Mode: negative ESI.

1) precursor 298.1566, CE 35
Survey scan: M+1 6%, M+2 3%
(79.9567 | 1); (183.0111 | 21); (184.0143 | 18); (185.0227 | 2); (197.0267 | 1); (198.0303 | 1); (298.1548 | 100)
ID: C16H25O3S-; most likely C16H26O3S as [M-H]-. No structure assigned. What was isolated is the M+1 isotope of that ion. (p = 0.93). RT = 9.7 min

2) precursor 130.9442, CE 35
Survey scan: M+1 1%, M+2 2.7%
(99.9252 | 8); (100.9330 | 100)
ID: Reads as inorganic or metal-containing ion. (p = 0.80). RT = 9.7 min

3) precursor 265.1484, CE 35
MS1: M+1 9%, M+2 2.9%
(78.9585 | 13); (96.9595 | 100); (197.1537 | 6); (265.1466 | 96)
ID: Likely Dodecyl sulfate, CCCCCCCCCCCCOS(=O)(=O)O or a close isomer (C12H26O4S, [M-H]-). Likely class: Organic sulfuric acids and derivatives. (p = 0.89). RT = 9.7 min.
Assigned peaks: 265.1466 C12H25O4S- (precursor) | 197.1537 C12H21O2- (loss of H4O2S) | 96.9595 HO4S- (loss of C12H24)
Ranked candidates for C12H26O4S [M-H]-: Dodecyl sulfate, CCCCCCCCCCCCOS(=O)(=O)O, p=0.89 | not listed, p=0.11

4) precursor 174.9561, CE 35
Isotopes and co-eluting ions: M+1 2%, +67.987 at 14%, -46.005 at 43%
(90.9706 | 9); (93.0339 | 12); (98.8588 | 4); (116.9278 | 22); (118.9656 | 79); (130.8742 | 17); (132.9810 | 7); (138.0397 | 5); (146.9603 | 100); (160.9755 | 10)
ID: Probably not a sample metabolite as such: calcium adduct ion, CaC3H3O6-. (p = 0.89). RT = 9.7 min

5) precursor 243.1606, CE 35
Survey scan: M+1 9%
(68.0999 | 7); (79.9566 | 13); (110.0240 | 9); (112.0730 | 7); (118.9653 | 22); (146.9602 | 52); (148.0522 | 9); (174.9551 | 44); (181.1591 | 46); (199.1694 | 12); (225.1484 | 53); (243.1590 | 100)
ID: Likely Brassylic acid, O=C(O)CCCCCCCCCCCC(=O)O or a close isomer (C13H24O4, [M-H]-). RT = 9.8 min

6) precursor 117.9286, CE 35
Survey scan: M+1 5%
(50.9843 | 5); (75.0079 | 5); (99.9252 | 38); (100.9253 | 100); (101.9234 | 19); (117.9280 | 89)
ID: Reads as inorganic or metal-containing ion. A better scan would help confirm this. (p = 0.78). RT = 9.7 min

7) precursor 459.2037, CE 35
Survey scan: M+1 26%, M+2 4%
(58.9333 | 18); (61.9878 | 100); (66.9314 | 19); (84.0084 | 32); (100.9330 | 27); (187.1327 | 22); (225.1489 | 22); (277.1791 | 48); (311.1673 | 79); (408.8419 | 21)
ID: Ion formula probably C25H31O8-. A better scan would help confirm this. RT = 9.7 min

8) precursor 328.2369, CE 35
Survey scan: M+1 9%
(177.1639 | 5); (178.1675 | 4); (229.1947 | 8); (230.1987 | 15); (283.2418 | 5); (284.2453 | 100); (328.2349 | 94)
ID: The ion is C22H31O2-. What was isolated is the M+1 isotope of that ion. RT = 9.7 min

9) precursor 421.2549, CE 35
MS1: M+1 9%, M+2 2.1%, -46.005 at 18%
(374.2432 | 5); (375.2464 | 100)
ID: The ion is C22H34N3O5-. What was isolated is the M+1 isotope of that ion. RT = 9.7 min

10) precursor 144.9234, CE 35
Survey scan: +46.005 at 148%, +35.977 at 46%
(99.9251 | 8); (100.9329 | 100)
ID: Reads as inorganic or metal-containing ion. (p = 0.80). RT = 9.7 min

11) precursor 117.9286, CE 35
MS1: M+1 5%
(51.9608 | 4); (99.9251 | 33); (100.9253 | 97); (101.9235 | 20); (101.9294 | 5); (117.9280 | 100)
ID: Reads as inorganic or metal-containing ion. A better scan would help confirm this. (p = 0.78). RT = 9.6 min

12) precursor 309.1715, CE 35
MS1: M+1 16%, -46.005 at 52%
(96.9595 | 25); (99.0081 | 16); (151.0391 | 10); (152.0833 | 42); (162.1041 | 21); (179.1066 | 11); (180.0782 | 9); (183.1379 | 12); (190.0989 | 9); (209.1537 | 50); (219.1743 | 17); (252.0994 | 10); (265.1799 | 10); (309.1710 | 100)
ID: Neutral losses: CO2 to 265.1799. Formula: undetermined. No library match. RT = 9.7 min

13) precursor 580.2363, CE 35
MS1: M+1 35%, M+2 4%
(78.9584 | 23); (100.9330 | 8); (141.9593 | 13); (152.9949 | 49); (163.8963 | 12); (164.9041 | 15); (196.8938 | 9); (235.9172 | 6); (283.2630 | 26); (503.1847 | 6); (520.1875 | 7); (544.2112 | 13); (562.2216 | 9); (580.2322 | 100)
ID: Neutral losses: H2O to 562.2216, 2 H2O to 544.2112. Formula: undetermined. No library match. RT = 9.8 min

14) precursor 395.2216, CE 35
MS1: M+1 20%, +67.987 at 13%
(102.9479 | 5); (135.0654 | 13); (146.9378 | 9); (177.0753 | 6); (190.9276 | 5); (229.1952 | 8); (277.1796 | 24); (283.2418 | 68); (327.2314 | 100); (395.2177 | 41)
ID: Probably FA 22:6, C22H32O2, as [M-H+HCOONa]-. Another ion of the same compound would help confirm this. (p = 0.74). RT = 9.8 min.
Assigned peaks: 395.2177 C23H32NaO4- (precursor) | 327.2314 C22H31O2- (loss of CHNaO2) | 283.2418 C21H31- (loss of C2HNaO4) | 277.1796 C17H25O3- (loss of C6H7NaO) | 229.1952 C17H25- (loss of C6H7NaO4) | 135.0654 C5H11O4-

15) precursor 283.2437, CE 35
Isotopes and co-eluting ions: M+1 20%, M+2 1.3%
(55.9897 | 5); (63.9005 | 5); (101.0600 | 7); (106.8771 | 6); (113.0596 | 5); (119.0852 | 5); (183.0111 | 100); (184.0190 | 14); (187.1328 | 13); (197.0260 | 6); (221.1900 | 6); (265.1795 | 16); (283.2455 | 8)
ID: The ion is C21H31-. May be an in-source fragment. RT = 9.7 min

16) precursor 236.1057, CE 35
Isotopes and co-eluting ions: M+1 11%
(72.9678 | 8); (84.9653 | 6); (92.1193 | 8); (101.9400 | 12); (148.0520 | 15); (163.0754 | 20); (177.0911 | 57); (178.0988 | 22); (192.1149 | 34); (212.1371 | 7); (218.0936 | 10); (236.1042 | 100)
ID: Neutral losses: H2O to 218.0936, CO2 to 192.1149. Ranked ion formulas (unconfirmed): C9H19NO4P- (67% of fragment height). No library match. RT = 9.7 min

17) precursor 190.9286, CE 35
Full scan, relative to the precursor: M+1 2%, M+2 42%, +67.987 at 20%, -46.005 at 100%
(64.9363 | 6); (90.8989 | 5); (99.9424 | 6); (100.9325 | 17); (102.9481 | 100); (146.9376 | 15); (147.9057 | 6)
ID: Reads as inorganic or metal-containing ion. (p = 0.80). RT = 9.7 min

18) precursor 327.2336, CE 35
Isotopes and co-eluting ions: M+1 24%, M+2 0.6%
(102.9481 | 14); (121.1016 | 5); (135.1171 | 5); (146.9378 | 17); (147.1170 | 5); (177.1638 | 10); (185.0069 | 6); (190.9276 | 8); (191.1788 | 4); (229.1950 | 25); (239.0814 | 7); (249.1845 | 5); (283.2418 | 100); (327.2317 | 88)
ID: Probably FA 22:6, C22H32O2, as [M-H]-. (p = 0.89). RT = 9.7 min.
Assigned peaks: 327.2317 C22H31O2- (precursor) | 283.2418 C21H31- (loss of CO2) | 249.1845 C16H25O2- (loss of C6H6) | 229.1950 C17H25- (loss of C5H6O2) | 191.1788 C14H23- (loss of C8H8O2) | 177.1638 C13H21- (loss of C9H10O2) | 147.1170 C11H15- (loss of C11H16O2) | 135.1171 C10H15- (loss of C12H16O2) | 121.1016 C9H13-

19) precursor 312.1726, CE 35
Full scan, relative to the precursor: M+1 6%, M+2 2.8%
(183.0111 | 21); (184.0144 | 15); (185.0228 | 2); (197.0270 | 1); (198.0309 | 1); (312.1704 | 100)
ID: C17H27O3S-; most likely C17H28O3S as [M-H]-. No structure assigned. What was isolated is the M+1 isotope of that ion. (p = 0.93). RT = 9.7 min

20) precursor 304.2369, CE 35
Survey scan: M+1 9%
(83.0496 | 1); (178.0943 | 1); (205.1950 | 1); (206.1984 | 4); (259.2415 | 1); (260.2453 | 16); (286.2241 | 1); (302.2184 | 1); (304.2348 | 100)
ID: The ion is C20H31O2-. What was isolated is the M+1 isotope of that ion. RT = 9.8 min

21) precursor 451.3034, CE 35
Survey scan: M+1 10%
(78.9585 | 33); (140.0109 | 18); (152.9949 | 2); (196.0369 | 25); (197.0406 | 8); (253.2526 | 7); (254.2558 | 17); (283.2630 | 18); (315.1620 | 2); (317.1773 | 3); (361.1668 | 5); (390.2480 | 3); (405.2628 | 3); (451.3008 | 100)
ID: Ion formula probably C22H45NO6P-. What was isolated is the M+1 isotope of that ion. (p = 0.88). RT = 9.8 min

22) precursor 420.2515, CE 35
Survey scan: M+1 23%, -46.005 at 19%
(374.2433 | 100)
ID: The ion is C22H34N3O5-. Likely class: Benzene and substituted derivatives. A better scan would help confirm this. (p = 0.96). RT = 9.7 min.
Assigned peaks: 374.2433 C21H32N3O3- (loss of CH2O2)

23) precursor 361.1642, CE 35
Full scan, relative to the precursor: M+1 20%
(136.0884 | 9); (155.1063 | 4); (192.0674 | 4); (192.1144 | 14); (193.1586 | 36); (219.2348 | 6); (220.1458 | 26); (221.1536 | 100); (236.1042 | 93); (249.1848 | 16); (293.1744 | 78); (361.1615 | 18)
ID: Tentatively CC(C)(C)C1=CC(O)(CCC(=O)O)C=C(C(C)(C)C)C1=O (C17H26O4, [M-H+HCOONa]-). Another ion of the same compound would help confirm this. (p = 0.64). RT = 9.7 min.
Assigned peaks: 361.1615 C18H26NaO6- (precursor) | 293.1744 C17H25O4- (loss of CHNaO2) | 249.1848 C16H25O2- (loss of C2HNaO4) | 236.1042 C13H16O4-• | 221.1536 C14H21O2- (loss of C4H5NaO4) | 220.1458 C14H20O2-• | 193.1586 C13H21O- (loss of C5H5NaO5) | 192.1144 C12H16O2-• | 155.1063 C9H15O2-

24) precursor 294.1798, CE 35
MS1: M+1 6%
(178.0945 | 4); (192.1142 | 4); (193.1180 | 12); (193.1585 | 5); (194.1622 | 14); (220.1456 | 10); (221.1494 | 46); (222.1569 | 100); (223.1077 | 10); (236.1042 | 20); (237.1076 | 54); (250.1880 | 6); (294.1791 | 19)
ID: The ion is C17H25O4-. What was isolated is the M+1 isotope of that ion. RT = 9.7 min

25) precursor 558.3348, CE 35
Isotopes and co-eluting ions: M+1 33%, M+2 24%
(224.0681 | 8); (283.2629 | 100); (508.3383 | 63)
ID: Probably LPC 18:0, C26H54NO7P, as [M+Cl]-. (p = 0.86). RT = 9.8 min.
Assigned peaks: 283.2629 C18H35O2-

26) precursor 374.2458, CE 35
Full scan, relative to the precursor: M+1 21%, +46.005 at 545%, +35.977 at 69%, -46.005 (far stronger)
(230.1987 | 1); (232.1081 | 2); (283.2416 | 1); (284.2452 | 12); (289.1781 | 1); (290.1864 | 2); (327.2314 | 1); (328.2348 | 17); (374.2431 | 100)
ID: Ion formula probably C21H32N3O3-. A better scan would help confirm this. RT = 9.7 min

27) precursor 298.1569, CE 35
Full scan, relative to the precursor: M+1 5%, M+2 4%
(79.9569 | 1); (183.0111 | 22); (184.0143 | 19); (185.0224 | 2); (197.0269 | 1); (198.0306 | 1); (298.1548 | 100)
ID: C16H25O3S-; most likely C16H26O3S as [M-H]-. No structure assigned. Likely class: Benzene and substituted derivatives. What was isolated is the M+1 isotope of that ion. (p = 0.93). RT = 9.7 min

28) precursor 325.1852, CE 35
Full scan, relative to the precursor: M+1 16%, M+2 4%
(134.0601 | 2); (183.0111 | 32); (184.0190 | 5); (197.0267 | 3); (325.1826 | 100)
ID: [M-H]- of C18H30O3S; a weak lead is 4-dodecan-6-ylbenzenesulfonic acid, CCCCCCC(CCCCC)c1ccc(S(=O)(=O)O)cc1 or something close to it. Likely class: Benzene and substituted derivatives. (p = 0.52). RT = 9.7 min.
Assigned peaks: 325.1826 C18H29O3S- (precursor) | 197.0267 C9H9O3S- (loss of C9H20) | 184.0190 C8H8O3S-• | 183.0111 C8H7O3S- (loss of C10H22)
Ranked candidates for C18H30O3S [M-H]-: 4-dodecan-3-ylbenzenesulfonic acid, CCCCCCCCCC(CC)c1ccc(S(=O)(=O)O)cc1, p=0.30 | 4-dodecan-2-ylbenzenesulfonic acid, CCCCCCCCCCC(C)c1ccc(S(=O)(=O)O)cc1, p=0.09 | 4-dodecan-6-ylbenzenesulfonic acid, CCCCCCC(CCCCC)c1ccc(S(=O)(=O)O)cc1, p=0.03 | 4-(4,6,8-trimethylnonan-3-yl)benzenesulfonic acid, CCC(c1ccc(S(=O)(=O)O)cc1)C(C)CC(C)CC(C)C, p=0.03 | not listed, p=0.55

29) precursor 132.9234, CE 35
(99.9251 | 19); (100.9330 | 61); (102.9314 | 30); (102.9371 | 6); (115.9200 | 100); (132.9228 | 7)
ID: Reads as inorganic or metal-containing ion. (p = 0.80). RT = 9.7 min

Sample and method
Source: Homo sapiens
Mass spectrometer: Thermo Fusion Tribrid Orbitrap
Study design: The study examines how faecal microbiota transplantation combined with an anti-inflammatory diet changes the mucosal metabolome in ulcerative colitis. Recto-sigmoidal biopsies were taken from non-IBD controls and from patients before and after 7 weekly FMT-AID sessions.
Treatment: before FMT-AID
Clinical group: ulcerative colitis
Material: colon biopsy
Sample: chromatography: Reversed phase; ACQUITY UPLC CSH C18 (100 x 1 mm, 1.7 um); factor: Pre-FMT
Title: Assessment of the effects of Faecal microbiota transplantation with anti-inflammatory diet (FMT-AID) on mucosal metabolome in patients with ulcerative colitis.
